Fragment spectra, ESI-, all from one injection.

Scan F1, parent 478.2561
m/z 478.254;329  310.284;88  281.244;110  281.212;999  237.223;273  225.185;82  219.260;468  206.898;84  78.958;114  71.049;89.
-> Likely the lipid PE 17:1 (C22H42NO8P, [M-H]-). A better scan would help confirm this. Retention 7.9 min. Collision energy 40.

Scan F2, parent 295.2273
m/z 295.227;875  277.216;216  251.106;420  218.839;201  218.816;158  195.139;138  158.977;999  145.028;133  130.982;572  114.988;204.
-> Best ion formula, uncertain: C18H31O3-. This spectrum alone may not be enough to confirm it. The spectrum may be mixed. Retention 7.9 min. Collision energy 40.

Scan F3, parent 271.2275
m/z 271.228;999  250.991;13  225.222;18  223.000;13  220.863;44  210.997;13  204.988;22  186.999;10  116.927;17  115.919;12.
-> Losses from the precursor: CH2O2 to 225.222. Best ion formula, uncertain: C16H31O3-. Retention 7.9 min. Collision energy 40.

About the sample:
Source: Edwardsiella tarda
Mass spectrometer: Agilent 6470A
Material: Bacterial cells
Treatment: control (no arginine)
Medium: M9 minimal medium
Strain: ATCC 15947
Time: 5 h
Run details: sample source: Wild-type
Data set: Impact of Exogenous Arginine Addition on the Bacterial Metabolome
